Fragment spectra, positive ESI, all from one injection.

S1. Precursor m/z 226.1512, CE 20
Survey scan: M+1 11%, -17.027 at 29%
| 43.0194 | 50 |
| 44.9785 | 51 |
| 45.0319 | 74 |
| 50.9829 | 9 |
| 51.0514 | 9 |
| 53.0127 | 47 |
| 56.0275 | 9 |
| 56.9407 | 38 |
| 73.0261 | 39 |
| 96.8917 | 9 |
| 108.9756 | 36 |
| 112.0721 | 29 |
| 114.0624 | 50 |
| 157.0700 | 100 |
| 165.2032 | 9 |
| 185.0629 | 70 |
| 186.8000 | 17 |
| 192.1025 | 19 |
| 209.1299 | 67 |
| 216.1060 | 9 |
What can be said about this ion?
Ion formula probably C11H20N3O2+. This scan alone may not settle the call. Much of the strong signal is not assigned to this ion. tR 3.8 min.

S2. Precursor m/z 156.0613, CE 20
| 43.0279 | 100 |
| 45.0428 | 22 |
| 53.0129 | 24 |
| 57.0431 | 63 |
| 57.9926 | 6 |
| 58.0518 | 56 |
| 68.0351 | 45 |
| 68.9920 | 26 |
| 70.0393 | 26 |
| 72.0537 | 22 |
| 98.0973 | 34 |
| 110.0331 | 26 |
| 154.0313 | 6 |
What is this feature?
Unknown. tR 3.8 min.

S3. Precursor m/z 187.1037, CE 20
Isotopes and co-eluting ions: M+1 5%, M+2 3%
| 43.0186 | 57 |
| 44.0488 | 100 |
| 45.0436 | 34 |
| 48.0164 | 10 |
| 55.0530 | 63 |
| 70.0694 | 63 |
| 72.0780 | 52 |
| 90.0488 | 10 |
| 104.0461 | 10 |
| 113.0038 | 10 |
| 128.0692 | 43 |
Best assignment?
Small ions: 44.0488 C2H6N+. tR 3.8 min.

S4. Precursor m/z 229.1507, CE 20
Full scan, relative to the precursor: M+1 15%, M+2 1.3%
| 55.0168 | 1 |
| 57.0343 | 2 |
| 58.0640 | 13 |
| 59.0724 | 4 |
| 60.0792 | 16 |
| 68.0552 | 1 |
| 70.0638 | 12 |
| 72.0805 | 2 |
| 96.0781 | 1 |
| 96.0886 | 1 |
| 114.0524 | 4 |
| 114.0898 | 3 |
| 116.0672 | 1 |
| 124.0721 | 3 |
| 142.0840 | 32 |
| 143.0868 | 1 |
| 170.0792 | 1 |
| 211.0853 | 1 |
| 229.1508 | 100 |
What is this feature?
Tentatively Tmap, CC(C(=O)N1CCCC1C(=O)[O-])[N+](C)(C)C (C11H21N2O3, [M]+). Class: Carboxylic acids and derivatives. tR 3.9 min.
Peak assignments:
  57.0343: C3H5O+
  58.0640: C3H8N+
  60.0792: C3H10N+
  70.0638: C4H8N+
  72.0805: C4H10N+
  114.0898: C6H12NO+
  142.0840: C7H12NO2+ loss of C4H9NO
  229.1508: C11H21N2O3+ precursor
Chance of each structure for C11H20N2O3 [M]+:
  Tmap, CC(C(=O)N1CCCC1C(=O)[O-])[N+](C)(C)C (0.69)
  none of these (0.31)

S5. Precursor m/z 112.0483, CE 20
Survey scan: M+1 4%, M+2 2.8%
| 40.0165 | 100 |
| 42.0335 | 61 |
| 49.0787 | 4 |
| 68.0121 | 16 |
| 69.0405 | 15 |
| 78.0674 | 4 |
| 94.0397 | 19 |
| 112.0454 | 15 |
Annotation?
Small ions: 68.0121 C3H2NO+, 42.0335 C2H4N+, 40.0165 C2H2N+. tR 3.9 min.

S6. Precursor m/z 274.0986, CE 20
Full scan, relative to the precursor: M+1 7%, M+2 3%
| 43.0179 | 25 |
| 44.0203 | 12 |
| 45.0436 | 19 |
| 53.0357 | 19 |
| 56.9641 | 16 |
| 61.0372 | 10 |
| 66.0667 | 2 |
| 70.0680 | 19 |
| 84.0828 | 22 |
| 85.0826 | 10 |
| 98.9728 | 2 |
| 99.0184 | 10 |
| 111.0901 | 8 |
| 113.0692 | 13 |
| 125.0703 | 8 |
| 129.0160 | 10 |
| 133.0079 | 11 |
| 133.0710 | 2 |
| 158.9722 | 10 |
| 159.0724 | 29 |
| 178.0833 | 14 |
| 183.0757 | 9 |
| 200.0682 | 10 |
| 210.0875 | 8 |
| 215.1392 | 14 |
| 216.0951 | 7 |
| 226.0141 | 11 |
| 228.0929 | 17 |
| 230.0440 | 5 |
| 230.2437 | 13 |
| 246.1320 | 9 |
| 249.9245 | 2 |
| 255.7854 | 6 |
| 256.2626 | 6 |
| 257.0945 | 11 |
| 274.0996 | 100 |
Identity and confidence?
Ion formula probably C10H16N3O6+. This scan alone may not settle the call. tR 3.9 min.

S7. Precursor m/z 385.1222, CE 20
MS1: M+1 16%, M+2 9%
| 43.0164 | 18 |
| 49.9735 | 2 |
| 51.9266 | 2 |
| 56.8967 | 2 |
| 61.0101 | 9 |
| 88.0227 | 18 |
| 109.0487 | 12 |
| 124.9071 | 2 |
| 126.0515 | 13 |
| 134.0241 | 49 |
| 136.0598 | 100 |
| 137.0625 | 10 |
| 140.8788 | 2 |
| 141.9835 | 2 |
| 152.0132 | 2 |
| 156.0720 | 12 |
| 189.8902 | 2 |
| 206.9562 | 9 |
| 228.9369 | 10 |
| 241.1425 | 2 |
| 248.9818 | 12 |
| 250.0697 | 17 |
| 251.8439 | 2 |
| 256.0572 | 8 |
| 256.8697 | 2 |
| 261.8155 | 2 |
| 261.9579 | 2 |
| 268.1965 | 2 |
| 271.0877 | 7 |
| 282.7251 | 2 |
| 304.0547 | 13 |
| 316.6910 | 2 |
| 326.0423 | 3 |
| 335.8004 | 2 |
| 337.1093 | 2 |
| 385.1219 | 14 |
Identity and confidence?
[M+H]+ of C14H20N6O5S, probably S-adenosylhomocysteine, Nc1ncnc2c1ncn2C1OC(CSCCC(N)C(=O)O)C(O)C1O. Class: 5'-deoxyribonucleosides. This scan alone may not settle the call. tR 3.9 min.
Peak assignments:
  61.0101: C2H5S+
  88.0227: C3H6NS+
  134.0241: C7H4NO2+
Chance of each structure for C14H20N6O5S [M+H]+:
  S-adenosylhomocysteine, Nc1ncnc2c1ncn2C1OC(CSCCC(N)C(=O)O)C(O)C1O (0.87)
  none of these (0.13)

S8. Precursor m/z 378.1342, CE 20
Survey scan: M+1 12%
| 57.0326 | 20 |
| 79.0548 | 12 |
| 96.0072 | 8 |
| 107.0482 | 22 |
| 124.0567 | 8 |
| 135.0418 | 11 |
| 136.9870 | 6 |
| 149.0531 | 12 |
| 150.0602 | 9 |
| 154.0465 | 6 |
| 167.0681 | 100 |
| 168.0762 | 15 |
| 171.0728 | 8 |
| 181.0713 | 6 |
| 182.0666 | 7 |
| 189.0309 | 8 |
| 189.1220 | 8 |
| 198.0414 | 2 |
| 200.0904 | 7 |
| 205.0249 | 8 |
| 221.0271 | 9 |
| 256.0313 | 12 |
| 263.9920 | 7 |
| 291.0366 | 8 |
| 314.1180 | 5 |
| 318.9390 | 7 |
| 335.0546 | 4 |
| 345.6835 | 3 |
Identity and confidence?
Ion formula probably C15H24NO10+. This scan alone may not settle the call. tR 3.9 min.
Peak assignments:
  57.0326: C3H5O+
  79.0548: C6H7+
  107.0482: C7H7O+
  135.0418: C8H7O2+
  167.0681: C9H11O3+
  181.0713: C6H13O6+
  182.0666: C5H12NO6+
  200.0904: C9H14NO4+
  221.0271: C7H9O8+
  256.0313: C6H10NO10+
  291.0366: C10H11O10+ loss of C5H13N

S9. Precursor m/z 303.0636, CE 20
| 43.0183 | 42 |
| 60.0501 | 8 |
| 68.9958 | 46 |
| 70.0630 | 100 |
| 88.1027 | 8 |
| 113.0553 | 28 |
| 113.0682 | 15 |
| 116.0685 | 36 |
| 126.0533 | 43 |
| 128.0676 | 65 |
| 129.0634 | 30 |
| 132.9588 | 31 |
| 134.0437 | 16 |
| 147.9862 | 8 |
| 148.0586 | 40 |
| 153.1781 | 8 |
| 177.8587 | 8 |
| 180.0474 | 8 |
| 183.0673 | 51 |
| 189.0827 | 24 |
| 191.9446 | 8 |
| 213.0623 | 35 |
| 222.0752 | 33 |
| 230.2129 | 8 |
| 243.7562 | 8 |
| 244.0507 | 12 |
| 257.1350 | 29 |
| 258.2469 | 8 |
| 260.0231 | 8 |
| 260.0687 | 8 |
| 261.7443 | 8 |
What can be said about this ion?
Small ions: 116.0685 C5H10NO2+, 70.0630 C4H8N+, 43.0183 C2H3O+. Commonly read as 70.0630 (proline immonium), though other structures fit. tR 3.9 min.

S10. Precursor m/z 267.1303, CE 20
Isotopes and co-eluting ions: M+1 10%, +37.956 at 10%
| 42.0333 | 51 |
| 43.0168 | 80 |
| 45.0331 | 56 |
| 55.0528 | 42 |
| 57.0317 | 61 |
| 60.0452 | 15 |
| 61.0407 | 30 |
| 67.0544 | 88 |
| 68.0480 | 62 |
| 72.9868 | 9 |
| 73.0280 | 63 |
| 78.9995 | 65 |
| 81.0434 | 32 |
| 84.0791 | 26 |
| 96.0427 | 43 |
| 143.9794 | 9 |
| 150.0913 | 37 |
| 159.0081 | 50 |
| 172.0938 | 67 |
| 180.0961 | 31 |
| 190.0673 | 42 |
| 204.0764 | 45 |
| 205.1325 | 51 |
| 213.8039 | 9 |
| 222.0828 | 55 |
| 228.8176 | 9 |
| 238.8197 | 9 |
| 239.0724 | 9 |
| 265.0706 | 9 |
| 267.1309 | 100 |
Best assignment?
Small ions: 84.0791 C5H10N+, 73.0280 C3H5O2+, 67.0544 C5H7+, 60.0452 C2H6NO+, 57.0317 C3H5O+, 55.0528 C4H7+, 45.0331 C2H5O+, 43.0168 C2H3O+, 42.0333 C2H4N+. Commonly read as 84.0791 (lysine or pipecolate immonium), though other structures fit. tR 3.9 min.

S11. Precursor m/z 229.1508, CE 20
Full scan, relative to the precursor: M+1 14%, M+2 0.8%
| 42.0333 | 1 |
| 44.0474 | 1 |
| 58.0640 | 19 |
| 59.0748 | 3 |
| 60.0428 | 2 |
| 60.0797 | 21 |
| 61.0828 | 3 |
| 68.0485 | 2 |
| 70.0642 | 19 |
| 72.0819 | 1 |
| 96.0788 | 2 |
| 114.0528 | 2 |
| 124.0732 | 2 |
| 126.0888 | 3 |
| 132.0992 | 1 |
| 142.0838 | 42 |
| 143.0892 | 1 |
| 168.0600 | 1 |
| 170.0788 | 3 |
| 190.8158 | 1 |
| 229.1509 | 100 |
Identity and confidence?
Ion formula probably C11H21N2O3+. tR 3.9 min.
Peak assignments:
  58.0640: C3H8N+
  60.0797: C3H10N+
  70.0642: C4H8N+
  114.0528: C5H8NO2+
  124.0732: C7H10NO+
  126.0888: C7H12NO+
  142.0838: C7H12NO2+ loss of C4H9NO
  170.0788: C8H12NO3+ loss of C3H9N
  229.1509: C11H21N2O3+ precursor

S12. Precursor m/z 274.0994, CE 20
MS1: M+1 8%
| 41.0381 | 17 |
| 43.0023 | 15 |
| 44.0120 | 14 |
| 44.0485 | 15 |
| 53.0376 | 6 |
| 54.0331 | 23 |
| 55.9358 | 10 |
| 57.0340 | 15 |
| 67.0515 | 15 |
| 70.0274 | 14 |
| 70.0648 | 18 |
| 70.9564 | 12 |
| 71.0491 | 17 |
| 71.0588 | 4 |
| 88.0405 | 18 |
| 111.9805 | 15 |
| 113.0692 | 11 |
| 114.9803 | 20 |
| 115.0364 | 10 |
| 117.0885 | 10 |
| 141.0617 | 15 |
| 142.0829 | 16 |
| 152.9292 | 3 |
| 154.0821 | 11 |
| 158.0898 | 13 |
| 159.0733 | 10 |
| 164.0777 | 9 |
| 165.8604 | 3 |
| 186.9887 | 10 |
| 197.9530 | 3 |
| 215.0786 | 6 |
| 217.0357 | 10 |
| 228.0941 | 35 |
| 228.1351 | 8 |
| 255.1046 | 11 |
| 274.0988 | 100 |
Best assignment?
Ion formula probably C10H16N3O6+. This scan alone may not settle the call. tR 3.9 min.
Peak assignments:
  41.0381: C3H5+
  44.0120: CH2NO+
  44.0485: C2H6N+
  53.0376: C4H5+
  54.0331: C3H4N+
  57.0340: C3H5O+
  70.0274: C3H4NO+
  70.0648: C4H8N+
  71.0491: C4H7O+
  71.0588: C3H7N2+
  88.0405: C3H6NO2+
  113.0692: C5H9N2O+
  154.0821: C3H12N3O4+
  158.0898: C6H12N3O2+
  228.0941: C9H14N3O4+ loss of CH2O2
  274.0988: C10H16N3O6+ precursor

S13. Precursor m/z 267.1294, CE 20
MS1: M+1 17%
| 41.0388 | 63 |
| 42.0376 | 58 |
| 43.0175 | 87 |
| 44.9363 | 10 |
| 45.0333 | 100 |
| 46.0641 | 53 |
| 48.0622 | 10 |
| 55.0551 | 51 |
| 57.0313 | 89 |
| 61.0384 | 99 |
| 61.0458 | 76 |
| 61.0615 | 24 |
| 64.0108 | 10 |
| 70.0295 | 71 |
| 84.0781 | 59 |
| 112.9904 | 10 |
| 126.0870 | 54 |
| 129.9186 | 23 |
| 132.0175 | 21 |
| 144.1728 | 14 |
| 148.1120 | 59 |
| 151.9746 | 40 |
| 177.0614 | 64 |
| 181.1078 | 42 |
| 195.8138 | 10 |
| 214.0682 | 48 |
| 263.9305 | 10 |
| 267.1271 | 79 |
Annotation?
Small ions: 70.0295 C3H4NO+, 57.0313 C3H5O+, 55.0551 C4H7+, 46.0641 C2H8N+, 45.0333 C2H5O+, 43.0175 C2H3O+, 41.0388 C3H5+. tR 3.9 min.

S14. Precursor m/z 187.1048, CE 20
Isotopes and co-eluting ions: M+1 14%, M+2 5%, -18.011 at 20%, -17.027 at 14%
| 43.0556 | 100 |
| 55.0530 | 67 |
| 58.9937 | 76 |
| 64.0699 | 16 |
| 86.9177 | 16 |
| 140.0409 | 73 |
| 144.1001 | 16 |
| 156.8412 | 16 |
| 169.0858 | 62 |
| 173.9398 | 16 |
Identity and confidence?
Composition C8H15N2O3+; not identified further. This scan alone may not settle the call. Much of the strong signal is not assigned to this ion. tR 3.9 min.

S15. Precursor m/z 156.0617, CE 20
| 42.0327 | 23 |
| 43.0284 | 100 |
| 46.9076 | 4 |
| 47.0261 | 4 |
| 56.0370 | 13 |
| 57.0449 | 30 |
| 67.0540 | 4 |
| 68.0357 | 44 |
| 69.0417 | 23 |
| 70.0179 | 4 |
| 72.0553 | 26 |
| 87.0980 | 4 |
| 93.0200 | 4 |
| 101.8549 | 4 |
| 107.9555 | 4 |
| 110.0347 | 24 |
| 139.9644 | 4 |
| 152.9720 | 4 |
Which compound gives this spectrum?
Small ions: 42.0327 C2H4N+. tR 3.9 min.

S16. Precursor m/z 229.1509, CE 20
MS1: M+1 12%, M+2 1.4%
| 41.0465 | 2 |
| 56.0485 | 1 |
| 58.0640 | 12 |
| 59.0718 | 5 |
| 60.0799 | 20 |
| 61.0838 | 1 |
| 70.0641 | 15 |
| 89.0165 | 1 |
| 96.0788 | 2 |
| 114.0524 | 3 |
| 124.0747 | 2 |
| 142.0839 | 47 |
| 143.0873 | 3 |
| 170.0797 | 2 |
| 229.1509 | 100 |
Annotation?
Tentatively Tmap, CC(C(=O)N1CCCC1C(=O)[O-])[N+](C)(C)C (C11H21N2O3, [M]+). Class: Carboxylic acids and derivatives. tR 3.9 min.
Peak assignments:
  58.0640: C3H8N+
  60.0799: C3H10N+
  70.0641: C4H8N+
  124.0747: C7H10NO+
  142.0839: C7H12NO2+ loss of C4H9NO
  229.1509: C11H21N2O3+ precursor
Chance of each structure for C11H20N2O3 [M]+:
  Tmap, CC(C(=O)N1CCCC1C(=O)[O-])[N+](C)(C)C (0.69)
  none of these (0.31)

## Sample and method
Sample origin: Homo sapiens
MS platform: Bruker TIMS tof MS
This injection: extract: untreated raw urine; material: urine; sample source: Urine; factor: Metabolite peak Area; chromatography: Reversed phase; Bruker Intensity Solo 1.8 C18-2 (2.1 × 100 mm 1.8 μm 90 Å)
Project: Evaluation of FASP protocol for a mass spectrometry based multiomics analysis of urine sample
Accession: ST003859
